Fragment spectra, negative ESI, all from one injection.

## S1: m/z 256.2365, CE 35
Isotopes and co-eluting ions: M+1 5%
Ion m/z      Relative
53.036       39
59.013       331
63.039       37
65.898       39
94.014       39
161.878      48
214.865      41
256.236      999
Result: Likely formula C16H32O2 ([M-H]-, ion C16H31O2-). What was isolated is the M+1 isotope of that ion. Estimated probability 0.72. Eluted at 19.5 min.

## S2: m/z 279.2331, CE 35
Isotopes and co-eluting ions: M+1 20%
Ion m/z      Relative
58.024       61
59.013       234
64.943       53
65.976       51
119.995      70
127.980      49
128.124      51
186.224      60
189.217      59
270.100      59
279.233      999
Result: Ion formula probably C18H31O2-. Eluted at 19.5 min.

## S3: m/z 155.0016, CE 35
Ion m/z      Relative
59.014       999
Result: Ion formula probably C3H7O5S-. This spectrum alone may not be enough to confirm it. Estimated probability 0.76. Eluted at 19.5 min.
Chance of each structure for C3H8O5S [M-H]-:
  LLQ, O=S(=O)(O)CC(O)CO 45%
  2,2-dihydroxypropane-1-sulfonic acid, CC(O)(O)CS(=O)(=O)O 3%
  none of these 52%
Peaks:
  59.014 C2H3O2- (loss of CH4O3S)

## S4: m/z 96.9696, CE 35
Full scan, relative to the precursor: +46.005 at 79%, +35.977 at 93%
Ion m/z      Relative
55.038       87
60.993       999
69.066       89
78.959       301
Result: Likely formula CH3ClO3 ([M-H]-, ion CH2ClO3-). This scan alone may not settle the call. Estimated probability 0.82. Eluted at 19.5 min.
Chance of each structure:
  chloromethanetriol, OC(O)(O)Cl as [M-H]- 28%
  Carbonic acid, O=C(O)O as [M+Cl]- 9%
  none of these 63%
Peaks:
  60.993 CHO3- (loss of HCl)
  78.959 CClO2- (loss of H2O)

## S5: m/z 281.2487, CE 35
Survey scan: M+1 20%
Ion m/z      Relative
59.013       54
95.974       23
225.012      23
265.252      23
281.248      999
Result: Composition C18H33O2-; not identified further. Eluted at 19.5 min.

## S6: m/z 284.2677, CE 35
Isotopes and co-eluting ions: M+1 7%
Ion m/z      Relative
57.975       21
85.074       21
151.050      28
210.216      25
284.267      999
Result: Composition C18H35O2-; not identified further. What was isolated is the M+1 isotope of that ion. Eluted at 19.5 min.

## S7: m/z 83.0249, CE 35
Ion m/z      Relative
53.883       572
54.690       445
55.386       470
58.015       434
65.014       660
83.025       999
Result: Ion formula probably C3H3N2O-. This scan alone may not settle the call. Much of the strong signal is not assigned to this ion. Eluted at 19.5 min.

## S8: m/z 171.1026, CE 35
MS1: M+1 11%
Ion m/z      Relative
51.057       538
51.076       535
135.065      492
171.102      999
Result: Composition C9H15O3-; not identified further. This scan alone may not settle the call. Eluted at 19.5 min.

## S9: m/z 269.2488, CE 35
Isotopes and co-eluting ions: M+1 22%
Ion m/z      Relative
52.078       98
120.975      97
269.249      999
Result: Ion formula probably C17H33O2-. This scan alone may not settle the call. Eluted at 19.5 min.

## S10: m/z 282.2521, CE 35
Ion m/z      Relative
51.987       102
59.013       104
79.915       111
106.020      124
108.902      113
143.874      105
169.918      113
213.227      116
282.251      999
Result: Ion formula probably C18H33O2-. What was isolated is the M+1 isotope of that ion. Eluted at 19.5 min.

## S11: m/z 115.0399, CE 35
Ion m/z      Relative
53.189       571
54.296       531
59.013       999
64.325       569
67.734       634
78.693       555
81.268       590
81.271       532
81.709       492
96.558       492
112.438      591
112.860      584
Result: Composition C5H7O3-; not identified further. This scan alone may not settle the call. Much of the strong signal is not assigned to this ion. The spectrum may be mixed. Eluted at 19.5 min.

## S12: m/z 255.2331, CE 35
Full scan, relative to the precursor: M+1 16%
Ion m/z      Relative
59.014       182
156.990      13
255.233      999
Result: Likely formula C16H32O2 ([M-H]-, ion C16H31O2-). Likely class: Fatty Acyls. Estimated probability 0.94. Eluted at 19.5 min.
Chance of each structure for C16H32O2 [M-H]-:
  Palmitic acid, CCCCCCCCCCCCCCCC(=O)O 30%
  Tetradecyl acetate, CCCCCCCCCCCCCCOC(C)=O 7%
  none of these 63%
Peaks:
  59.014 C2H3O2-
  255.233 C16H31O2- precursor

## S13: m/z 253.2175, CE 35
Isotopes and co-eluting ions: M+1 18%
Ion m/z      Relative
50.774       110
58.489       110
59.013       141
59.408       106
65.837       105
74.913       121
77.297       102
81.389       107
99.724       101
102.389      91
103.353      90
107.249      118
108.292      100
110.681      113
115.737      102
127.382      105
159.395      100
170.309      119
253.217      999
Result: Ion formula probably C16H29O2-. This scan alone may not settle the call. Much of the strong signal is not assigned to this ion. Eluted at 19.5 min.

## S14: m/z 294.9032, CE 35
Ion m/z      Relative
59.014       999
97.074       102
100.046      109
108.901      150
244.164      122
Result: Reads as salt cluster ion (C4H6O8ClK2-). This scan alone may not settle the call. Estimated probability 0.94. Eluted at 19.6 min.

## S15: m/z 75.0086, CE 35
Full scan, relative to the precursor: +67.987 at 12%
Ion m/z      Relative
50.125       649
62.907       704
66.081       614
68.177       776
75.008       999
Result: Ion formula probably C2H3O3-. May be an in-source fragment. Much of the strong signal is not assigned to this ion. Eluted at 19.6 min.

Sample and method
Organism or sample type: Vibrio cholerae
Mass spectrometer: Thermo Fusion Orbitrap
Material: bacterial cells
Method: hilic neg
Strain: N16961 background
Data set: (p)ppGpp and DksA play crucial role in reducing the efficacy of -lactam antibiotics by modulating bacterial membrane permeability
